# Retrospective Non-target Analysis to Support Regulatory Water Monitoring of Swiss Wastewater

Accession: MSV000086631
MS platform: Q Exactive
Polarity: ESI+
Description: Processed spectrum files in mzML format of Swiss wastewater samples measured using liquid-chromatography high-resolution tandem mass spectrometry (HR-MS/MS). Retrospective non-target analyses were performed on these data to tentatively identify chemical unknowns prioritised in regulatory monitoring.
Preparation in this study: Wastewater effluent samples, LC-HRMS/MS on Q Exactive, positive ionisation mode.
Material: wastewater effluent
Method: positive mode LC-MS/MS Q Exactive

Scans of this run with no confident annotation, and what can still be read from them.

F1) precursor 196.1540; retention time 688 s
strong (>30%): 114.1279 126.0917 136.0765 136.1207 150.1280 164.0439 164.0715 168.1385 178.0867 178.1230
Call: Not annotated.

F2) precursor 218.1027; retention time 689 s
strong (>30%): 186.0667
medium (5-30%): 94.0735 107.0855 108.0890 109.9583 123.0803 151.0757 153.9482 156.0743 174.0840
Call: Fragments with one fitting formula: 151.0757 C9H11O2+.

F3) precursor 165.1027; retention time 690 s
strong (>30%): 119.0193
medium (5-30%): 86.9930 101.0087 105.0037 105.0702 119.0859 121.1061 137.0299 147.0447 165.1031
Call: Ion formula C9H13N2O+; adduct and structure open. This scan alone may not settle the call.

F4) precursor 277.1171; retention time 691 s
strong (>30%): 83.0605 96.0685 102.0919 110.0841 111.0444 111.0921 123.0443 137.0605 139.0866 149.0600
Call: Fragments with one fitting formula: 139.0866 C7H11N2O+, 137.0605 C8H9O2+, 123.0443 C7H7O2+, 111.0921 C6H11N2+, 111.0444 C6H7O2+, 102.0919 C5H12NO+, 83.0605 C4H7N2+.

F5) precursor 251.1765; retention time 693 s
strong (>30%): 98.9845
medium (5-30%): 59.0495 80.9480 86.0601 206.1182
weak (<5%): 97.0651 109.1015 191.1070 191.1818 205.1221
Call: Neutral losses: C2H7N to 206.1182. Fragments with one fitting formula: 86.0601 C4H8NO+, 59.0495 C3H7O+.

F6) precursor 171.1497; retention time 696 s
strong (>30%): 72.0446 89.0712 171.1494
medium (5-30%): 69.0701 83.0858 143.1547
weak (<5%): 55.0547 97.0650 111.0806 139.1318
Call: [M+H]+ of C9H18N2O; best candidate, uncertain: 3-Cyclohexyl-1,1-dimethylurea, CN(C)C(=O)NC1CCCCC1. Confidence 0.63.
Chance of each structure for C9H18N2O [M+H]+: 3-Cyclohexyl-1,1-dimethylurea, CN(C)C(=O)NC1CCCCC1: 63%; other: 37%
Assigned peaks: 55.0547: C4H7+; 69.0701: C5H9+; 72.0446: C3H6NO+; 83.0858: C6H11+; 89.0712: C3H9N2O+; 97.0650: C6H9O+; 111.0806: C7H11O+; 143.1547: C8H19N2+; 171.1494: C9H19N2O+ precursor

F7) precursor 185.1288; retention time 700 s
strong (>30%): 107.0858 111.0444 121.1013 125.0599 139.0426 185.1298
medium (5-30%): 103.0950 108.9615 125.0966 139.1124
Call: Best ion formula, uncertain: C9H17N2O2+. This scan alone may not settle the call.

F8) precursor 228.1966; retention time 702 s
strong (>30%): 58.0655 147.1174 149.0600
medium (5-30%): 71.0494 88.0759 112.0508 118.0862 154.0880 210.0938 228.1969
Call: Best ion formula, uncertain: C13H26NO2+. Confidence 0.88.
Assigned peaks: 58.0655: C3H8N+; 71.0494: C4H7O+; 88.0759: C4H10NO+; 118.0862: C5H12NO2+; 147.1174: C11H15+; 228.1969: C13H26NO2+ precursor

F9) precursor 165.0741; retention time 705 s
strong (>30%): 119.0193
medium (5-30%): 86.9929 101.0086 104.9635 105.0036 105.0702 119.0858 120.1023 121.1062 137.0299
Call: Fragments with one fitting formula: 119.0858 C9H11+, 105.0702 C8H9+.

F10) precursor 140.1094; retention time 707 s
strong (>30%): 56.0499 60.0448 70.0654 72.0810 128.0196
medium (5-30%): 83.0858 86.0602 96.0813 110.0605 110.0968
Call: Fragments with one fitting formula: 110.0968 C7H12N+, 110.0605 C6H8NO+, 96.0813 C6H10N+, 56.0499 C3H6N+.

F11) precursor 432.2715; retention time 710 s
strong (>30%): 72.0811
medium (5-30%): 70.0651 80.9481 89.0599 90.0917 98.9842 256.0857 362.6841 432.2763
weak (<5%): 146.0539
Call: Formula candidates: C20H38N3O7+ (score 0.21, explains 60%). Fragments with one fitting formula: 90.0917 C4H12NO+, 89.0599 C4H9O2+, 72.0811 C4H10N+, 70.0651 C4H8N+.

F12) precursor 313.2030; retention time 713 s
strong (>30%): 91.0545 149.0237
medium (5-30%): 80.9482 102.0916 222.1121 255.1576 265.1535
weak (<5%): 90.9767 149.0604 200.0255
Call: Fragments with one fitting formula: 102.0916 C5H12NO+, 91.0545 C7H7+.

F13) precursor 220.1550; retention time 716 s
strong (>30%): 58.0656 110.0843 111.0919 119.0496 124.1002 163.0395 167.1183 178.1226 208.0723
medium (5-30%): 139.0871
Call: Fragments with one fitting formula: 111.0919 C6H11N2+, 58.0656 C3H8N+.

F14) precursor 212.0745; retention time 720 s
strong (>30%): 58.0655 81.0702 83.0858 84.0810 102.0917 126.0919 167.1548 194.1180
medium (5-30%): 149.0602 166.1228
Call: Best ion formula, uncertain: C10H14NO2S+. The call may need more than this one scan. Confidence 0.71.
Chance of each structure for C10H13NO2S [M+H]+: 1-(benzenesulfonyl)pyrrolidine, O=S(=O)(c1ccccc1)N1CCCC1: 47%; other: 53%
Assigned peaks: 58.0655: C3H8N+; 81.0702: C6H9+; 83.0858: C6H11+; 84.0810: C5H10N+; 126.0919: C7H12NO+; 149.0602: C9H9O2+

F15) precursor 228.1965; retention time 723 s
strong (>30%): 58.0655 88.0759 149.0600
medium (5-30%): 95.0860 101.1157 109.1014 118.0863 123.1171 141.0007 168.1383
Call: Best ion formula, uncertain: C13H26NO2+. Confidence 0.88.
Assigned peaks: 58.0655: C3H8N+; 88.0759: C4H10NO+; 95.0860: C7H11+; 109.1014: C8H13+; 118.0863: C5H12NO2+; 123.1171: C9H15+; 168.1383: C10H18NO+

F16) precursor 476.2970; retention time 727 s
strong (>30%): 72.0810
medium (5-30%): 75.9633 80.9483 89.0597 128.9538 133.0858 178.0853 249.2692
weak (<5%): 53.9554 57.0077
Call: Fragments with one fitting formula: 89.0597 C4H9O2+, 72.0810 C4H10N+.

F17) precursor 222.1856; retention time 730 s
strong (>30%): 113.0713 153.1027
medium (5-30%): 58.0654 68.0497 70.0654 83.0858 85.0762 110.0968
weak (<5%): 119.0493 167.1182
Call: Likely formula C14H23NO ([M+H]+, ion C14H24NO+). Much of the strong signal is not assigned to this ion.

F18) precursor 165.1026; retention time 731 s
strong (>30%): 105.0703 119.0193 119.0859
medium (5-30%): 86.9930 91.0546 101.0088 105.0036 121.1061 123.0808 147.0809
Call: Ion formula C9H13N2O+; adduct and structure open.

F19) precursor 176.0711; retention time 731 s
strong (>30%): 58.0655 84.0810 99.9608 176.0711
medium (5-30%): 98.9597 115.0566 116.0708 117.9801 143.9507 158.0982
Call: Best ion formula, uncertain: C10H10NO2+. The call may need more than this one scan.

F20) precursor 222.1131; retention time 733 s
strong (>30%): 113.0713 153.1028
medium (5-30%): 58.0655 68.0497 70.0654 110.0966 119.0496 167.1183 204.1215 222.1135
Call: Best ion formula, uncertain: C12H16NO3+. The call may need more than this one scan. Much of the strong signal is not assigned to this ion.

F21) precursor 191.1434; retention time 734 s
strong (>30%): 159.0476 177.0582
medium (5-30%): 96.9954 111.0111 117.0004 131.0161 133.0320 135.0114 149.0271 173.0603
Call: Best ion formula, uncertain: C13H19O+. Much of the strong signal is not assigned to this ion.

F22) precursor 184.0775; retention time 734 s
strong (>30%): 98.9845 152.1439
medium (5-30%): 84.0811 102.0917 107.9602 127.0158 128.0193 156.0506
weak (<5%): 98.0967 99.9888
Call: Fragments with one fitting formula: 84.0811 C5H10N+.

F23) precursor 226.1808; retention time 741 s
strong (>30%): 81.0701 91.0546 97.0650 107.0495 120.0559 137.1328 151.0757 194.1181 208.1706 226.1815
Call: Ion formula C13H24NO2+; adduct and structure open. This scan alone may not settle the call. Confidence 0.97.
Assigned peaks: 81.0701: C6H9+; 91.0546: C7H7+; 97.0650: C6H9O+; 107.0495: C7H7O+; 137.1328: C10H17+; 208.1706: C13H22NO+; 226.1815: C13H24NO2+ precursor

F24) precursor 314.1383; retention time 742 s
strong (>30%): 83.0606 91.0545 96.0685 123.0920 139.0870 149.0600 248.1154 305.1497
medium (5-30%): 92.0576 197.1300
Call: Fragments with one fitting formula: 139.0870 C7H11N2O+, 123.0920 C7H11N2+, 91.0545 C7H7+, 83.0606 C4H7N2+.

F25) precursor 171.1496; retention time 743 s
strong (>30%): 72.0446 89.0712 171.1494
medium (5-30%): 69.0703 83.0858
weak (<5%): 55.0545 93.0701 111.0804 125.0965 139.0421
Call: [M+H]+ of C9H18N2O; best candidate, uncertain: 3-Cyclohexyl-1,1-dimethylurea, CN(C)C(=O)NC1CCCCC1. Confidence 0.64.
Chance of each structure for C9H18N2O [M+H]+: 3-Cyclohexyl-1,1-dimethylurea, CN(C)C(=O)NC1CCCCC1: 64%; other: 36%
Assigned peaks: 69.0703: C5H9+; 72.0446: C3H6NO+; 83.0858: C6H11+; 89.0712: C3H9N2O+; 171.1494: C9H19N2O+ precursor

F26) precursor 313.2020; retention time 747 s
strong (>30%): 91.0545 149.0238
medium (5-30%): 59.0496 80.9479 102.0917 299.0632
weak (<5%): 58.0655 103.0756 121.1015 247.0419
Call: Fragments with one fitting formula: 102.0917 C5H12NO+, 91.0545 C7H7+, 59.0496 C3H7O+.

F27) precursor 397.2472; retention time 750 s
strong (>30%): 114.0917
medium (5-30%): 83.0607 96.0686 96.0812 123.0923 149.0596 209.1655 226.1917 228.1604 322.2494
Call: Fragments with one fitting formula: 123.0923 C7H11N2+, 114.0917 C6H12NO+, 96.0812 C6H10N+, 83.0607 C4H7N2+.

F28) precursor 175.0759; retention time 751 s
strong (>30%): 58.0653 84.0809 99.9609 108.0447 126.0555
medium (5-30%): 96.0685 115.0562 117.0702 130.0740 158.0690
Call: Fragments with one fitting formula: 117.0702 C9H9+, 108.0447 C6H6NO+, 84.0809 C5H10N+, 58.0653 C3H8N+.

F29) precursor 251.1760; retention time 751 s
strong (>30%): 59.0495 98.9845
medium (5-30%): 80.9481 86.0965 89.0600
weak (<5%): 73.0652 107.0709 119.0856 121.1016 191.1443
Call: Best ion formula, uncertain: C14H23N2O2+. The call may need more than this one scan. Much of the strong signal is not assigned to this ion.

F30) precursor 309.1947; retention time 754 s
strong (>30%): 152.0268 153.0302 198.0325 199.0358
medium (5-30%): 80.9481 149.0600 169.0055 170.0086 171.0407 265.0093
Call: Fragments with one fitting formula: 153.0302 C6H5N2O3+.

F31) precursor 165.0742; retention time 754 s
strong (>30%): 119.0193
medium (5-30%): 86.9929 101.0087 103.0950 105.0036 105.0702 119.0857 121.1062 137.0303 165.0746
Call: Fragments with one fitting formula: 119.0857 C9H11+, 105.0702 C8H9+.

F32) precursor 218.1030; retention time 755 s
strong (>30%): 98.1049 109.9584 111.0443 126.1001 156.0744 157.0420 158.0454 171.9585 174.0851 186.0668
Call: Fragments with one fitting formula: 158.0454 C6H8NO4+, 111.0443 C6H7O2+.

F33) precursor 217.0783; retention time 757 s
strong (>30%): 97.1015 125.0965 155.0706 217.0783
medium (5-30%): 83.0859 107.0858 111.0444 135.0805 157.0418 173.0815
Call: Best ion formula, uncertain: C13H14OP+. The call may need more than this one scan.

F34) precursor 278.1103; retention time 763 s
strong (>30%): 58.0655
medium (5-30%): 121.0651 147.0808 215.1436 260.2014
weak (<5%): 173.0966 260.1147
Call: Fragments with one fitting formula: 121.0651 C8H9O+, 58.0655 C3H8N+.
